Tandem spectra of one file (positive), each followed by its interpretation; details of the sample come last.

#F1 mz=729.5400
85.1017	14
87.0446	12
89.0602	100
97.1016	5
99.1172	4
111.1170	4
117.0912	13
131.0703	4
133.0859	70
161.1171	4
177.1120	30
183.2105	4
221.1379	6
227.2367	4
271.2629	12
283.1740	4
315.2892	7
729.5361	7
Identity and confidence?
By mass alone: 133.0859 C6H13O3+, 117.0912 C6H13O2+, 89.0602 C4H9O2+, 87.0446 C4H7O2+, 85.1017 C6H13+. Possible markers: 133.0859 (polyethylene glycol unit), 89.0602 (polyethylene glycol unit). Formula: undetermined. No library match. Retention time: 7.6 min.

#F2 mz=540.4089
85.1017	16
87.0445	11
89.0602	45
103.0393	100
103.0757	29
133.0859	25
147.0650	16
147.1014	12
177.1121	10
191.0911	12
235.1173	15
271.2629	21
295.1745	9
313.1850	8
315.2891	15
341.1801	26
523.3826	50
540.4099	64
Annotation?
By mass alone: 133.0859 C6H13O3+, 103.0757 C5H11O2+, 103.0393 C4H7O3+, 89.0602 C4H9O2+, 87.0445 C4H7O2+, 85.1017 C6H13+. Possible markers: 133.0859 (polyethylene glycol unit), 89.0602 (polyethylene glycol unit). Formula: undetermined. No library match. Retention time: 7.7 min.

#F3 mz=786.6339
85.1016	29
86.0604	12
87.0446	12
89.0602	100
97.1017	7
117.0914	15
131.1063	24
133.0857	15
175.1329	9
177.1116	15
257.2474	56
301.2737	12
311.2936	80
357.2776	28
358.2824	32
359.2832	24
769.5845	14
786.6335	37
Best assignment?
By mass alone: 117.0914 C6H13O2+, 97.1017 C7H13+, 89.0602 C4H9O2+, 87.0446 C4H7O2+, 86.0604 C4H8NO+, 85.1016 C6H13+. Possible markers: 89.0602 (polyethylene glycol unit). Formula: undetermined. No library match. Retention time: 8.9 min.

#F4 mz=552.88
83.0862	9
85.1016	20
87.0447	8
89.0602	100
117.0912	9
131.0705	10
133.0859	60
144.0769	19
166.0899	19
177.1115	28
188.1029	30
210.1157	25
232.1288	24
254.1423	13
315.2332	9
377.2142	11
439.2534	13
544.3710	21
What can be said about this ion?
By mass alone: 133.0859 C6H13O3+, 131.0705 C6H11O3+, 117.0912 C6H13O2+, 89.0602 C4H9O2+, 87.0447 C4H7O2+, 85.1016 C6H13+, 83.0862 C6H11+. Possible markers: 133.0859 (polyethylene glycol unit), 89.0602 (polyethylene glycol unit). Formula: undetermined. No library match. Retention time: 8.1 min.

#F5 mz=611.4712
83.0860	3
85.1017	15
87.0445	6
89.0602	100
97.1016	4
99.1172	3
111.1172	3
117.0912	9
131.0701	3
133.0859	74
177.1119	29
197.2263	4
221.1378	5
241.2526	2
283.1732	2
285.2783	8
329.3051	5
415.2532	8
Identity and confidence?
By mass alone: 133.0859 C6H13O3+, 117.0912 C6H13O2+, 89.0602 C4H9O2+, 87.0445 C4H7O2+, 85.1017 C6H13+. Possible markers: 133.0859 (polyethylene glycol unit), 89.0602 (polyethylene glycol unit). Formula: undetermined. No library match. Retention time: 8.0 min.

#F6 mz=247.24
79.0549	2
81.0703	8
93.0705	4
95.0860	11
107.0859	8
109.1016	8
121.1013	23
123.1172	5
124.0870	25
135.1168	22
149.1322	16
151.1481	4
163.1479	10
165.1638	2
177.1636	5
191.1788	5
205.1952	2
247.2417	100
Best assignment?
By mass alone: 163.1479 C12H19+, 151.1481 C11H19+, 149.1322 C11H17+, 135.1168 C10H15+. Formula: undetermined. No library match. Retention time: 8.1 min.

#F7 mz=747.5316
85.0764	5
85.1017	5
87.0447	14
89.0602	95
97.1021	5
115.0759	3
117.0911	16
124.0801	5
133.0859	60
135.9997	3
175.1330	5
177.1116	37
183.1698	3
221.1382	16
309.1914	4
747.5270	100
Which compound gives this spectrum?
By mass alone: 133.0859 C6H13O3+, 117.0911 C6H13O2+, 89.0602 C4H9O2+, 87.0447 C4H7O2+, 85.1017 C6H13+. Possible markers: 133.0859 (polyethylene glycol unit), 89.0602 (polyethylene glycol unit). Formula: undetermined. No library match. Retention time: 8.9 min.

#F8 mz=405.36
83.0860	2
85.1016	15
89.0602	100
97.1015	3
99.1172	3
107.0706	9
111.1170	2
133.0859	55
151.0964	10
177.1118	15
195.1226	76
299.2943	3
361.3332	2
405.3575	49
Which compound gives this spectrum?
By mass alone: 133.0859 C6H13O3+, 107.0706 C4H11O3+, 89.0602 C4H9O2+, 85.1016 C6H13+. Possible markers: 133.0859 (polyethylene glycol unit), 89.0602 (polyethylene glycol unit). Formula: undetermined. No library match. Retention time: 8.4 min.

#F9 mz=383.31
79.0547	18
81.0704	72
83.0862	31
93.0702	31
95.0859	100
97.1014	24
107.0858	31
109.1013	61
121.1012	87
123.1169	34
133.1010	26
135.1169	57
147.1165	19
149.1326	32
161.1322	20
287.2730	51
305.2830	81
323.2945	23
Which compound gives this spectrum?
By mass alone: 161.1322 C12H17+, 149.1326 C11H17+, 147.1165 C11H15+, 135.1169 C10H15+, 133.1010 C10H13+, 123.1169 C9H15+, 121.1012 C9H13+, 109.1013 C8H13+, 107.0858 C8H11+, 97.1014 C7H13+, 95.0859 C7H11+, 93.0702 C7H9+, 83.0862 C6H11+, 81.0704 C6H9+, 79.0547 C6H7+. Formula: undetermined. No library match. Retention time: 8.0 min.

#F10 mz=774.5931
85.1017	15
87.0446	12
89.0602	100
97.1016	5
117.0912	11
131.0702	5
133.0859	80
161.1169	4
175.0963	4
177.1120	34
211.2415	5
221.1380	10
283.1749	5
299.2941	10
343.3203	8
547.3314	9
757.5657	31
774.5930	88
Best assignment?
By mass alone: 133.0859 C6H13O3+, 117.0912 C6H13O2+, 89.0602 C4H9O2+, 87.0446 C4H7O2+, 85.1017 C6H13+. Possible markers: 133.0859 (polyethylene glycol unit), 89.0602 (polyethylene glycol unit). Formula: undetermined. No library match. Retention time: 8.2 min.

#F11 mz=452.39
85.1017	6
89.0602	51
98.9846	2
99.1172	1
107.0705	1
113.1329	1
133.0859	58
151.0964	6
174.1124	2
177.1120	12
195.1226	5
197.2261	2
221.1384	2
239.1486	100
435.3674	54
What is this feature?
By mass alone: 133.0859 C6H13O3+, 89.0602 C4H9O2+, 85.1017 C6H13+. Possible markers: 133.0859 (polyethylene glycol unit), 89.0602 (polyethylene glycol unit). Formula: undetermined. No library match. Retention time: 8.1 min.

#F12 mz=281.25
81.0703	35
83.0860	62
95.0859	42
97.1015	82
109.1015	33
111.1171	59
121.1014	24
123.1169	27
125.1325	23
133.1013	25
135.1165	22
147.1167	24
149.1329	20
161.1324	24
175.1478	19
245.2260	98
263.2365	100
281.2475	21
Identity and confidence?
By mass alone: 83.0860 C6H11+, 81.0703 C6H9+. Formula: undetermined. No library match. Retention time: 8.0 min.

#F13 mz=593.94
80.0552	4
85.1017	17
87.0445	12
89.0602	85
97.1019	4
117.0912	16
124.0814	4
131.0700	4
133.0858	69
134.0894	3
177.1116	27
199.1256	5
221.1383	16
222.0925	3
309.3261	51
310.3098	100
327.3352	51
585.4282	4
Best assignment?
By mass alone: 133.0858 C6H13O3+, 117.0912 C6H13O2+, 89.0602 C4H9O2+, 87.0445 C4H7O2+, 85.1017 C6H13+. Possible markers: 133.0858 (polyethylene glycol unit), 89.0602 (polyethylene glycol unit). Formula: undetermined. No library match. Retention time: 9.0 min.

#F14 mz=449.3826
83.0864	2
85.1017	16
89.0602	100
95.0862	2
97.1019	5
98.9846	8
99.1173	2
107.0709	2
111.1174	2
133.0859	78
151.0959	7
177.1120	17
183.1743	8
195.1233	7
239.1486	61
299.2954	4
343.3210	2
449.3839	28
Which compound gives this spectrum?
By mass alone: 133.0859 C6H13O3+, 97.1019 C7H13+, 89.0602 C4H9O2+, 85.1017 C6H13+. Possible markers: 133.0859 (polyethylene glycol unit), 89.0602 (polyethylene glycol unit). Formula: undetermined. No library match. Retention time: 8.4 min.

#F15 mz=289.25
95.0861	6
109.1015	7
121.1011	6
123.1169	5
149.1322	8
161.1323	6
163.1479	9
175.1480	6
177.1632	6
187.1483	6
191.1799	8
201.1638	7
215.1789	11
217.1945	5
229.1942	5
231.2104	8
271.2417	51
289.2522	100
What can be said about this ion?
By mass alone: 123.1169 C9H15+, 109.1015 C8H13+, 95.0861 C7H11+. Formula: undetermined. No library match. Retention time: 8.1 min.

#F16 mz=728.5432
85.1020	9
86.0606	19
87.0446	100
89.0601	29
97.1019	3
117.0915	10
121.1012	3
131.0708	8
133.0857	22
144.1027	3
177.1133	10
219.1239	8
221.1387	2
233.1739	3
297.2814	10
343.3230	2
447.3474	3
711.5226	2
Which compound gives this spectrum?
By mass alone: 131.0708 C6H11O3+, 117.0915 C6H13O2+, 89.0601 C4H9O2+, 87.0446 C4H7O2+, 86.0606 C4H8NO+. Possible markers: 89.0601 (polyethylene glycol unit). Formula: undetermined. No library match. Retention time: 8.6 min.

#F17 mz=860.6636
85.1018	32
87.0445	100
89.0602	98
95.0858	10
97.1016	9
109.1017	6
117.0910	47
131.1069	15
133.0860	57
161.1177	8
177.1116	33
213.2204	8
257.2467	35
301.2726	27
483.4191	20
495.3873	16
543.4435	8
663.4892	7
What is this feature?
By mass alone: 161.1177 C8H17O3+, 133.0860 C6H13O3+, 131.1069 C7H15O2+, 117.0910 C6H13O2+, 109.1017 C8H13+, 97.1016 C7H13+, 95.0858 C7H11+, 89.0602 C4H9O2+, 87.0445 C4H7O2+, 85.1018 C6H13+. Possible markers: 133.0860 (polyethylene glycol unit), 89.0602 (polyethylene glycol unit). Formula: undetermined. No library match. Retention time: 8.6 min.

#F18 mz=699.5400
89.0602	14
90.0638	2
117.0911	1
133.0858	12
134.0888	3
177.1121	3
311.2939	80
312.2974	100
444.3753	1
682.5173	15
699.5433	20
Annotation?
Ion formula probably C36H76NO11+. The selected precursor is its M+1 isotope peak. Retention time: 8.8 min.

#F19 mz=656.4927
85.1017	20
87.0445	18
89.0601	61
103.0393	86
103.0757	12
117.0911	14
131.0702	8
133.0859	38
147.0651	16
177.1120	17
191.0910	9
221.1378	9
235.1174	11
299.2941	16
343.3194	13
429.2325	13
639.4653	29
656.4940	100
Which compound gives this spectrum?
By mass alone: 133.0859 C6H13O3+, 131.0702 C6H11O3+, 117.0911 C6H13O2+, 103.0757 C5H11O2+, 103.0393 C4H7O3+, 89.0601 C4H9O2+, 87.0445 C4H7O2+, 85.1017 C6H13+. Possible markers: 133.0859 (polyethylene glycol unit), 89.0601 (polyethylene glycol unit). Formula: undetermined. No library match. Retention time: 8.3 min.

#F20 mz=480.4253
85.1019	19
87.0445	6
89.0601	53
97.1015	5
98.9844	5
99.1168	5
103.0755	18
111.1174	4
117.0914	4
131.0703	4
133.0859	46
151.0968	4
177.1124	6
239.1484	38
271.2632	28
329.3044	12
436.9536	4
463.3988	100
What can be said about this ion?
By mass alone: 133.0859 C6H13O3+, 103.0755 C5H11O2+, 99.1168 C7H15+, 97.1015 C7H13+, 89.0601 C4H9O2+, 87.0445 C4H7O2+, 85.1019 C6H13+. Possible markers: 133.0859 (polyethylene glycol unit), 89.0601 (polyethylene glycol unit). Formula: undetermined. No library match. Retention time: 8.6 min.

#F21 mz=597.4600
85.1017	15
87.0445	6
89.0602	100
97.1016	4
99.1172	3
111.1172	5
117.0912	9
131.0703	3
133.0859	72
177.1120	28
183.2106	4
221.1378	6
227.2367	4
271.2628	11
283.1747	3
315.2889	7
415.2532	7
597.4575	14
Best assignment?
By mass alone: 133.0859 C6H13O3+, 117.0912 C6H13O2+, 89.0602 C4H9O2+, 87.0445 C4H7O2+, 85.1017 C6H13+. Possible markers: 133.0859 (polyethylene glycol unit), 89.0602 (polyethylene glycol unit). Formula: undetermined. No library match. Retention time: 7.7 min.

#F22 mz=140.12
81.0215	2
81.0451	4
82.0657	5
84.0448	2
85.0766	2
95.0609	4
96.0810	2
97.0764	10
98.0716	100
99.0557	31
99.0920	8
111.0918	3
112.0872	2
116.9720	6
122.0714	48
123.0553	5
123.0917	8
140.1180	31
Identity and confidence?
By mass alone: 123.0917 C7H11N2+, 99.0920 C5H11N2+, 97.0764 C5H9N2+, 82.0657 C5H8N+. Formula: undetermined. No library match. Retention time: 8.8 min.

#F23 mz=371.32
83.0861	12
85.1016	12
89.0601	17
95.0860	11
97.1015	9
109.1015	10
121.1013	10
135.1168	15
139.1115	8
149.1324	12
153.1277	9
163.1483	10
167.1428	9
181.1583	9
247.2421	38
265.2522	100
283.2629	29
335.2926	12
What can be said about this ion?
By mass alone: 163.1483 C12H19+, 153.1277 C10H17O+, 149.1324 C11H17+, 135.1168 C10H15+, 121.1013 C9H13+, 109.1015 C8H13+, 97.1015 C7H13+, 95.0860 C7H11+, 89.0601 C4H9O2+, 85.1016 C6H13+, 83.0861 C6H11+. Possible markers: 89.0601 (polyethylene glycol unit). Formula: undetermined. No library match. Retention time: 8.5 min.

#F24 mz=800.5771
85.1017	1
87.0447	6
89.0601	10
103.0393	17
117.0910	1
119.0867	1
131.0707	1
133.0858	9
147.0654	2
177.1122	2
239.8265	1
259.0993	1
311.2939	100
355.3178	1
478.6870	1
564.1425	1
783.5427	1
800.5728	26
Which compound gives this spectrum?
By mass alone: 103.0393 C4H7O3+, 89.0601 C4H9O2+, 87.0447 C4H7O2+. Formula: undetermined. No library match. Retention time: 8.6 min.

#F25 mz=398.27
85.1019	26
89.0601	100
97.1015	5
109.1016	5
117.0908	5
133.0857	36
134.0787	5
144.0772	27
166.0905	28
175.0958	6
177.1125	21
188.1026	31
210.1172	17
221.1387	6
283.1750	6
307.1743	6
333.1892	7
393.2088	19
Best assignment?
By mass alone: 97.1015 C7H13+, 89.0601 C4H9O2+, 85.1019 C6H13+. Possible markers: 89.0601 (polyethylene glycol unit). Formula: undetermined. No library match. Retention time: 7.6 min.

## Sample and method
Species: Homo sapiens
Acquired on: Q Exactive
Material: feces
Method: Q Exactive
Study: AMG SeedGrant
